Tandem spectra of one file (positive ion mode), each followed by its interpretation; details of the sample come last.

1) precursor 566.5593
72.0807 31
127.1113 41 C8H15O+
170.1536 38
184.1691 999 C11H22NO+
185.1727 61
366.3713 78 C24H48NO+
566.5599 742 C35H72N3O2+ (precursor)
What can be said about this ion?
C35H72N3O2+; most likely C35H71N3O2 as [M+H]+. No structure assigned. Likely class: Fatty Acyls. Eluted at 629 s.
Structure candidates for C35H71N3O2 [M+H]+, most likely first: CCCCCCCCCCCCCCCCCCCC(=O)NCCCCNCCCNC(=O)CCCCCCC (in silico) 14%; not listed 86%

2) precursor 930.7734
67.0542 702 C5H7+
81.0697 999 C6H9+
83.0853 353 C6H11+
93.0696 388 C7H9+
95.0853 916 C7H11+
107.0852 343 C8H11+
109.1009 508 C8H13+
121.1009 401
135.1163 350 C10H15+
615.4955 440 C39H67O5+
Best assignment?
C57H104NO8+; most likely C57H100O8 as [M+NH4]+. No structure assigned. Eluted at 632 s.

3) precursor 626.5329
69.0698 318 C5H9+
81.0697 609 C6H9+
83.0854 331 C6H11+
95.0853 564 C7H11+
109.1009 427 C8H13+
121.1009 315
135.1167 297 C10H15+
313.2727 439 C19H37O3+
339.2885 999 C21H39O3+
591.4958 569 C37H67O5+ (H2O + NH3 lost)
What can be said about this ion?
Ion formula probably C37H72NO6+. Eluted at 633 s.

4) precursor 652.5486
67.0542 578 C5H7+
69.0698 437 C5H9+
81.0697 837 C6H9+
83.0853 403 C6H11+
95.0853 810 C7H11+
97.1010 301 C7H13+
109.1010 533 C8H13+
121.1010 294
337.2728 999 C21H37O3+
617.5112 382 C39H69O5+ (H2O + NH3 lost)
Annotation?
Ion formula probably C39H74NO6+. Eluted at 634 s.

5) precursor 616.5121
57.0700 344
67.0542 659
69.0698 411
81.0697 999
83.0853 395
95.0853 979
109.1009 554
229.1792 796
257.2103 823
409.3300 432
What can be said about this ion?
Formula candidates: C35H70NO7+ 0.87. Assuming C35H70NO7+: fragment formulas: 257.2103 C15H29O3+, 229.1792 C13H25O3+, 109.1009 C8H13+, 95.0853 C7H11+, 83.0853 C6H11+, 81.0697 C6H9+, 69.0698 C5H9+, 67.0542 C5H7+, 57.0700 C4H9+. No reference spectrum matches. Eluted at 634 s.

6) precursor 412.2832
143.0852 93 C11H11+
170.1172 167 C9H16NO2+
182.1172 711 C10H16NO2+
213.1633 146 C16H21+
214.1069 999
225.1634 108 C17H21+
231.1737 104 C16H23O+
384.2886 95 C25H38NO2+ (CO lost)
394.2730 260 C26H36NO2+ (H2O lost)
412.2834 712 C26H38NO3+ (precursor)
Annotation?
Composition C26H38NO3+; not identified further. Likely class: Prenol lipids. Eluted at 635 s.

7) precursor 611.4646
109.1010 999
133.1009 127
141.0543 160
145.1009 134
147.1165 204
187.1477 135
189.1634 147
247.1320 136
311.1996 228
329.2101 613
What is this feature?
Formula candidates: C39H63O5+ 0.85. Assuming C39H63O5+: assigned ions: 329.2101 C21H29O3+, 311.1996 C21H27O2+, 247.1320 C15H19O3+, 189.1634 C14H21+, 187.1477 C14H19+, 147.1165 C11H15+, 145.1009 C11H13+, 141.0543 C7H9O3+, 133.1009 C10H13+, 109.1010 C8H13+. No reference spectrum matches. Eluted at 636 s.

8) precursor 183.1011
101.0343 56
111.0438 159 C6H7O2+ (C4H8O lost)
118.9671 157
123.0438 177 C7H7O2+ (C3H8O lost)
125.0595 113 C7H9O2+ (C3H6O lost)
139.0751 123 C8H11O2+ (C2H4O lost)
141.9831 194
165.0905 129 C10H13O2+ (H2O lost)
167.0695 63 C9H11O3+ (CH4 lost)
183.1012 999 C10H15O3+ (precursor)
Best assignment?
C10H15O3+; most likely C10H14O3 as [M+H]+. No structure assigned. Eluted at 636 s.

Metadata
Sample origin: Alternaria
Acquired on: Q Exactive
Time: 3 weeks
Material: fungal culture extract
Method: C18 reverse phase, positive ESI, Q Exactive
Extract: ethyl acetate
Dataset: Chemical and Genetic Fungal Diversity
Keywords: LCMS, ALTERNARIA
MassIVE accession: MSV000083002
